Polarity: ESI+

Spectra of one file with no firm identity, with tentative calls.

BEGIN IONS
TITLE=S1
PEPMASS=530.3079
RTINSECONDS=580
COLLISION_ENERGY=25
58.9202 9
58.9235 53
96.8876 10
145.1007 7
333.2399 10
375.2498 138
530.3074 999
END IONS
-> Best ion formula, uncertain: C28H45NNaO7+.
Annotated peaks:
- m/z 145.1007 C11H13+
- m/z 333.2399 C19H34NaO3+ (C9H11NO4 lost)
- m/z 375.2498 C21H36NaO4+ (C7H9NO3 lost)
- m/z 530.3074 precursor

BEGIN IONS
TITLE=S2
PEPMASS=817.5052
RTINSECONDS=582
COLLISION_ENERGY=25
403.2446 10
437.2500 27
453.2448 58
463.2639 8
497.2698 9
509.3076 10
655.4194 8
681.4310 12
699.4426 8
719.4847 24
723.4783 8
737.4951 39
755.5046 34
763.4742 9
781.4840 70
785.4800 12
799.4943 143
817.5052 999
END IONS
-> Mass differences fit H2O to 799.4943, 2 H2O to 781.4840.

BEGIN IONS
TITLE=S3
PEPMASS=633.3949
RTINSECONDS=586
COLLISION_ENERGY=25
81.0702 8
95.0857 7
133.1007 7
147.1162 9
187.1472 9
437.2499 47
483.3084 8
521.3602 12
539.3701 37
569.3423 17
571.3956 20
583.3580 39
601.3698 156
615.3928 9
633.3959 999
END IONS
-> Mass differences fit CH4O to 601.3698. By mass alone: 81.0702 C6H9+.

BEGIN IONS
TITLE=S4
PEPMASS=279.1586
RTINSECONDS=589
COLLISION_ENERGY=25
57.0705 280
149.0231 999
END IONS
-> Tentatively Dibutyl phthalate, CCCCOC(=O)c1ccccc1C(=O)OCCCC or a related isomer (C16H22O4, [M+H]+). Likely class: Benzene and substituted derivatives.
Annotated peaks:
- m/z 57.0705 C4H9+
- m/z 149.0231 C8H5O3+ (C8H18O lost)
Structure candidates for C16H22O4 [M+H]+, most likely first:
- Dibutyl phthalate, CCCCOC(=O)c1ccccc1C(=O)OCCCC, p=0.55
- Diisobutyl phthalate, CC(C)COC(=O)c1ccccc1C(=O)OCC(C)C, p=0.11
- none of these, p=0.34

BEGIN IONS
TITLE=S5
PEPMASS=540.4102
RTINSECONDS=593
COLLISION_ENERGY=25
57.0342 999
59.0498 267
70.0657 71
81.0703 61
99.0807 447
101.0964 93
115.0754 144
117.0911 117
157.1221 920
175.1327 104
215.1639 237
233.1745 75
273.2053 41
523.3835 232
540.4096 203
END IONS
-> Likely formula C27H54O9 ([M+NH4]+, ion C27H58NO9+).
Annotated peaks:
- m/z 57.0342 C3H5O+
- m/z 59.0498 C3H7O+
- m/z 81.0703 C6H9+
- m/z 99.0807 C6H11O+
- m/z 101.0964 C6H13O+
- m/z 115.0754 C6H11O2+
- m/z 117.0911 C6H13O2+
- m/z 157.1221 C9H17O2+
- m/z 175.1327 C9H19O3+
- m/z 215.1639 C12H23O3+
- m/z 233.1745 C12H25O4+
- m/z 273.2053 C15H29O4+
- m/z 523.3835 C27H55O9+ (NH3 lost)
- m/z 540.4096 precursor
Structure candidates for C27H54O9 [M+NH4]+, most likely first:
- C=CCOCC(C)OCC(C)OCC(C)OCC(C)OCC(C)OCC(C)OCC(C)OCC(C)O (in silico), p=0.09
- C=CCOC(C)COC(C)COC(C)COC(C)COC(C)COC(C)COC(C)COC(C)CO (in silico), p=0.06
- CCC(C)(C)C(=O)OCCCOCCCOCCCOCCCOCCCOCCCOCCCO, p=0.04
- none of these, p=0.81

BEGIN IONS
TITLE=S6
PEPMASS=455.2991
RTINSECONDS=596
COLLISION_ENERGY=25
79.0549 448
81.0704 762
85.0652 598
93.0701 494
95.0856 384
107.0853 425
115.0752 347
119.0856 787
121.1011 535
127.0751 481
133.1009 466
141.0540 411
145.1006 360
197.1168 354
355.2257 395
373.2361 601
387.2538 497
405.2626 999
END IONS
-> By mass alone: 133.1009 C10H13+, 127.0751 C7H11O2+, 121.1011 C9H13+, 119.0856 C9H11+, 115.0752 C6H11O2+, 107.0853 C8H11+, 95.0856 C7H11+, 93.0701 C7H9+, 85.0652 C5H9O+.

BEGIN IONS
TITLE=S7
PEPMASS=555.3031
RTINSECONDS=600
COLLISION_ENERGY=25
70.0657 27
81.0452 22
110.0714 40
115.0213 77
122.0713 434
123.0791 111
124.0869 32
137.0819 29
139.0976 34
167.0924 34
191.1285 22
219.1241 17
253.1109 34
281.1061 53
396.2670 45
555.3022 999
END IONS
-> By mass alone: 167.0924 C7H11N4O+, 139.0976 C6H11N4+, 137.0819 C6H9N4+, 124.0869 C6H10N3+, 122.0713 C6H8N3+, 110.0714 C5H8N3+.

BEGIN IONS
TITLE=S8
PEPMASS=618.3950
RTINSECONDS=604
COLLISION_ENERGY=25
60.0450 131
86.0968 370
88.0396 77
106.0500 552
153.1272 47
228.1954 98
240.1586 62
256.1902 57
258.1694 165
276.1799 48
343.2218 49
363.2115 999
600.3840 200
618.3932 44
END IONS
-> Mass differences fit H2O to 600.3840. Candidate ion formulas, none certain: C30H56N3O10+, score 0.74. If right, neutral C30H55N3O10, [M+H]+. Under C30H56N3O10+: fragment formulas: 600.3840 C30H54N3O9+, 363.2115 C16H31N2O7+, 343.2218 C17H31N2O5+, 276.1799 C13H26NO5+, 258.1694 C13H24NO4+, 256.1902 C14H26NO3+, 240.1586 C13H22NO3+, 228.1954 C13H26NO2+, 153.1272 C10H17O+, 106.0500 C3H8NO3+, 88.0396 C3H6NO2+, 86.0968 C5H12N+, 60.0450 C2H6NO+.

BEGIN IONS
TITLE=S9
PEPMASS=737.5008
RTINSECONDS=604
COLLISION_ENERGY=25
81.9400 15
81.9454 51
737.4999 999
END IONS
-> Ion formula C36H74NaO13+; adduct and structure open. This ion alone may not settle the call.

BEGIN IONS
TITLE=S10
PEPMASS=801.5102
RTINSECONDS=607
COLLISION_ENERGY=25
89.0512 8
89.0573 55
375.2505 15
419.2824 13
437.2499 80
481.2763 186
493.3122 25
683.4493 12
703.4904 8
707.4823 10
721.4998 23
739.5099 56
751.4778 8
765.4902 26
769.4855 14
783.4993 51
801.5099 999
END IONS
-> Mass differences fit H2O to 783.4993, 2 H2O to 765.4902.

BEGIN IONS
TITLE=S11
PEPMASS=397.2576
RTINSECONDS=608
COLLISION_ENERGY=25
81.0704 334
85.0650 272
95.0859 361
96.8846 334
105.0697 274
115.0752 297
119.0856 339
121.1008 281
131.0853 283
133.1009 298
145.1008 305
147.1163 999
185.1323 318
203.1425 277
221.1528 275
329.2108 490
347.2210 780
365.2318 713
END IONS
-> Best ion formula, uncertain: C22H37O6+.
Annotated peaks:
- m/z 81.0704 C6H9+
- m/z 85.0650 C5H9O+
- m/z 95.0859 C7H11+
- m/z 105.0697 C8H9+
- m/z 115.0752 C6H11O2+
- m/z 119.0856 C9H11+
- m/z 121.1008 C9H13+
- m/z 131.0853 C10H11+
- m/z 133.1009 C10H13+
- m/z 145.1008 C11H13+
- m/z 147.1163 C11H15+
- m/z 185.1323 C14H17+
- m/z 203.1425 C14H19O+ (C8H18O5 lost)
- m/z 221.1528 C14H21O2+ (C8H16O4 lost)
- m/z 329.2108 C21H29O3+ (CH8O3 lost)
- m/z 347.2210 C21H31O4+ (CH6O2 lost)
- m/z 365.2318 C21H33O5+ (CH4O lost)

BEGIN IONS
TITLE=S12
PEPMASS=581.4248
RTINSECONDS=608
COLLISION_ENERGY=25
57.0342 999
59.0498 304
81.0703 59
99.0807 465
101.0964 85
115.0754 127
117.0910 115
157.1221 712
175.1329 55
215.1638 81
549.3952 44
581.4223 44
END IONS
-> Likely formula C30H60O10 ([M+H]+, ion C30H61O10+). Likely class: Organooxygen compounds.
Annotated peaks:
- m/z 57.0342 C3H5O+
- m/z 59.0498 C3H7O+
- m/z 81.0703 C6H9+
- m/z 99.0807 C6H11O+
- m/z 101.0964 C6H13O+
- m/z 115.0754 C6H11O2+
- m/z 117.0910 C6H13O2+
- m/z 157.1221 C9H17O2+
- m/z 175.1329 C9H19O3+
- m/z 215.1638 C12H23O3+
- m/z 581.4223 precursor
Structure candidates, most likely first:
- C=CCOCC(C)OCC(C)OCC(C)OCC(C)OCC(C)OCC(C)OCC(C)OCC(C)OCC(C)O as [M+H]+ (in silico), p=0.09
- PPG (10), CC(O)COC(C)COC(C)COC(C)COC(C)COC(C)COC(C)COC(C)COC(C)COC(C)CO as [M+H-H2O]+, p=0.09
- C=CCOC(C)COC(C)COC(C)COC(C)COC(C)COC(C)COC(C)COC(C)COC(C)CO as [M+H]+ (in silico), p=0.05
- C=CCOCC(C)OCC(C)OCC(C)OCC(C)O as [2M+H]+, p=0.05
- none of these, p=0.72

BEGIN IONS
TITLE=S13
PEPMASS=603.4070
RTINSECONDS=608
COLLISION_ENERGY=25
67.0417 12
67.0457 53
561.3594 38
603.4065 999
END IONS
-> Ion formula C30H60NaO10+; adduct and structure open. This ion alone may not settle the call.

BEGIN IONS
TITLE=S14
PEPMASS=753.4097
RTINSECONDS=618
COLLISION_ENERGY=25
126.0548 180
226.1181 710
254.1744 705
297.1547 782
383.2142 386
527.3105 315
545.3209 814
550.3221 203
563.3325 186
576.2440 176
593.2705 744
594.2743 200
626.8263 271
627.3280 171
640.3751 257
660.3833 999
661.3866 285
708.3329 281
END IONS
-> By mass alone: 126.0548 C6H8NO2+.

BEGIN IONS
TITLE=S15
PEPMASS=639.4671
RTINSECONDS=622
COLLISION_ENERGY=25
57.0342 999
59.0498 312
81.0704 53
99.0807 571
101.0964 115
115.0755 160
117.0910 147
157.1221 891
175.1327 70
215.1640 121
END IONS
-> Best ion formula, uncertain: C33H67O11+. Likely class: Organooxygen compounds.
Annotated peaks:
- m/z 57.0342 C3H5O+
- m/z 59.0498 C3H7O+
- m/z 81.0704 C6H9+
- m/z 99.0807 C6H11O+
- m/z 101.0964 C6H13O+
- m/z 115.0755 C6H11O2+
- m/z 117.0910 C6H13O2+
- m/z 157.1221 C9H17O2+
- m/z 175.1327 C9H19O3+
- m/z 215.1640 C12H23O3+
Structure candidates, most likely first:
- PPG (11), CC(O)COC(C)COC(C)COC(C)COC(C)COC(C)COC(C)COC(C)COC(C)COC(C)COC(C)CO as [M+H-H2O]+, p=0.08
- C=CCOCC(C)OCC(C)OCC(C)OCC(C)OCC(C)OCC(C)OCC(C)OCC(C)OCC(C)OCC(C)O as [M+H]+ (in silico), p=0.06
- C=CCOC(C)COC(C)COC(C)COC(C)COC(C)COC(C)COC(C)COC(C)COC(C)COC(C)CO as [M+H]+ (in silico), p=0.06
- none of these, p=0.80

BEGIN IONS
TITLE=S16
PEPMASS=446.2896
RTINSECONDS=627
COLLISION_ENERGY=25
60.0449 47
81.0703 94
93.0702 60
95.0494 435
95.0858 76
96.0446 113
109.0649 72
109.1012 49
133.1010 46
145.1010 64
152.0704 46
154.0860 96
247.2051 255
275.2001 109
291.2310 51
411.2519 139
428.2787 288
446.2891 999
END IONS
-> Best ion formula, uncertain: C26H40NO5+. This spectrum alone may not be enough to confirm it.
Annotated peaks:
- m/z 60.0449 C2H6NO+
- m/z 81.0703 C6H9+
- m/z 93.0702 C7H9+
- m/z 95.0494 C6H7O+
- m/z 95.0858 C7H11+
- m/z 96.0446 C5H6NO+
- m/z 109.0649 C7H9O+
- m/z 109.1012 C8H13+
- m/z 133.1010 C10H13+
- m/z 145.1010 C11H13+
- m/z 152.0704 C8H10NO2+
- m/z 154.0860 C8H12NO2+
- m/z 247.2051 C17H27O+ (C9H13NO4 lost)
- m/z 275.2001 C18H27O2+ (C8H13NO3 lost)
- m/z 291.2310 C19H31O2+ (C7H9NO3 lost)
- m/z 411.2519 C26H35O4+ (H2O + NH3 lost)
- m/z 428.2787 C26H38NO4+ (H2O lost)
- m/z 446.2891 precursor

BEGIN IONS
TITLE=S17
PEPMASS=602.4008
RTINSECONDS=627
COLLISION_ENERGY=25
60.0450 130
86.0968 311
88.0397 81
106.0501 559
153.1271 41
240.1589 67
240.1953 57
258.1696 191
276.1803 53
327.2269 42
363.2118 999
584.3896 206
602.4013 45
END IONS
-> By mass alone: 106.0501 C3H8NO3+, 88.0397 C3H6NO2+, 86.0968 C5H12N+. Often a marker: 86.0968 (leucine or isoleucine immonium); isomers are possible. Candidate ion formulas, none certain: C30H56N3O9+, score 0.14.

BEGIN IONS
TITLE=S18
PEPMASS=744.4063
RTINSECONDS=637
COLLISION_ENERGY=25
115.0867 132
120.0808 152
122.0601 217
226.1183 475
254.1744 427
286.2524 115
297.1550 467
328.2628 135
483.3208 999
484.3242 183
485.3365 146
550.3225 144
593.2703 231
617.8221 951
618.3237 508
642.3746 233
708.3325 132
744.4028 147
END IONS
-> By mass alone: 122.0601 C7H8NO+, 120.0808 C8H10N+, 115.0867 C5H11N2O+. Often a marker: 120.0808 (phenylalanine immonium); isomers are possible.

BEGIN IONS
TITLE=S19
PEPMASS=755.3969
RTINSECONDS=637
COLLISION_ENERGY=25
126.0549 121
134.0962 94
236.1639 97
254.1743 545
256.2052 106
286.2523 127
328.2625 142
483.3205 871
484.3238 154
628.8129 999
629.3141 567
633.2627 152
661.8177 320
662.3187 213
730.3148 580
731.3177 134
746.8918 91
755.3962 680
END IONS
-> By mass alone: 134.0962 C9H12N+, 126.0549 C6H8NO2+.

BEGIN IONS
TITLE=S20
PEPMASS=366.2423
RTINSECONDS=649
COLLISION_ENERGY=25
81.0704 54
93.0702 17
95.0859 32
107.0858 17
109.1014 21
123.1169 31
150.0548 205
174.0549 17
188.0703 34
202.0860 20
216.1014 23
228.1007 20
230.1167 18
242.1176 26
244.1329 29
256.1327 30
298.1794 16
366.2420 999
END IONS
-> Best ion formula, uncertain: C24H32NO2+.
Annotated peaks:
- m/z 81.0704 C6H9+
- m/z 93.0702 C7H9+
- m/z 95.0859 C7H11+
- m/z 107.0858 C8H11+
- m/z 109.1014 C8H13+
- m/z 123.1169 C9H15+
- m/z 150.0548 C8H8NO2+
- m/z 174.0549 C10H8NO2+ (C14H24 lost)
- m/z 188.0703 C11H10NO2+ (C13H22 lost)
- m/z 202.0860 C12H12NO2+ (C12H20 lost)
- m/z 216.1014 C13H14NO2+ (C11H18 lost)
- m/z 230.1167 C14H16NO2+ (C10H16 lost)
- m/z 242.1176 C15H16NO2+ (C9H16 lost)
- m/z 244.1329 C15H18NO2+ (C9H14 lost)
- m/z 256.1327 C16H18NO2+ (C8H14 lost)
- m/z 298.1794 C19H24NO2+ (C5H8 lost)
- m/z 366.2420 precursor

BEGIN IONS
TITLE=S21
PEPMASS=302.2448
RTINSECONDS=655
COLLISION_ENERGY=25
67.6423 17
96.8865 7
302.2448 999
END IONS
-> Ion formula C18H33NNaO+; adduct and structure open. This ion alone may not settle the call.

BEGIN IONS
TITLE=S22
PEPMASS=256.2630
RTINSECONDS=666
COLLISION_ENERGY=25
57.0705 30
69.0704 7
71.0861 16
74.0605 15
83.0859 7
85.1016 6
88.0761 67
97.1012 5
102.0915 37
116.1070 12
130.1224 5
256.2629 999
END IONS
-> [M+H]+ of C16H33NO; probably Palmitamide, CCCCCCCCCCCCCCCC(N)=O or a near isomer.
Annotated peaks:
- m/z 57.0705 C4H9+ (C12H25NO lost)
- m/z 69.0704 C5H9+ (C11H25NO lost)
- m/z 71.0861 C5H11+ (C11H23NO lost)
- m/z 74.0605 C3H8NO+ (C13H26 lost)
- m/z 83.0859 C6H11+ (C10H23NO lost)
- m/z 85.1016 C6H13+ (C10H21NO lost)
- m/z 88.0761 C4H10NO+ (C12H24 lost)
- m/z 97.1012 C7H13+ (C9H21NO lost)
- m/z 102.0915 C5H12NO+ (C11H22 lost)
- m/z 116.1070 C6H14NO+ (C10H20 lost)
- m/z 130.1224 C7H16NO+ (C9H18 lost)
- m/z 256.2629 precursor
Structure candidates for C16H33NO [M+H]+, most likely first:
- Palmitamide, CCCCCCCCCCCCCCCC(N)=O, p=0.88
- none of these, p=0.12

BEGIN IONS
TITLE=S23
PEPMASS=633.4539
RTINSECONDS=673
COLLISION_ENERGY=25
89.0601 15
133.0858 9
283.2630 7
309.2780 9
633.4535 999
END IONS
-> Best ion formula, uncertain: C32H66NaO10+.
Annotated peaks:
- m/z 89.0601 C4H9O2+
- m/z 133.0858 C6H13O3+
- m/z 283.2630 C18H35O2+
- m/z 309.2780 C20H37O2+
- m/z 633.4535 precursor
Structure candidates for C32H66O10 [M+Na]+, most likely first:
- CCCCCCCCCCCCCCOCCOCCOCCOCCOCCOCCOCCOCCOCCO, p=0.39
- none of these, p=0.61

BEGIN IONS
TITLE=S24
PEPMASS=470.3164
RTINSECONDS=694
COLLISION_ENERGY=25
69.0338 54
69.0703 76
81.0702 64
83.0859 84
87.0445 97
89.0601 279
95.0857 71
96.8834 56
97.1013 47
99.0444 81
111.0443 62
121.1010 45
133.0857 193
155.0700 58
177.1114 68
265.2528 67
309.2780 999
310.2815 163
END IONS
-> By mass alone: 155.0700 C8H11O3+, 133.0857 C6H13O3+, 111.0443 C6H7O2+, 99.0444 C5H7O2+, 95.0857 C7H11+, 89.0601 C4H9O2+, 87.0445 C4H7O2+, 83.0859 C6H11+, 81.0702 C6H9+, 69.0338 C4H5O+. Often a marker: 133.0857 (polyethylene glycol unit), 89.0601 (polyethylene glycol unit); isomers are possible.

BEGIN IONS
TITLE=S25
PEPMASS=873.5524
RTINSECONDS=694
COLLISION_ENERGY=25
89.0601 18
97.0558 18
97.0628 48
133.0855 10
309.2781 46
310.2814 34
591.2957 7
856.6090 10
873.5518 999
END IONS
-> By mass alone: 133.0855 C6H13O3+, 89.0601 C4H9O2+. Often a marker: 133.0855 (polyethylene glycol unit), 89.0601 (polyethylene glycol unit); isomers are possible.
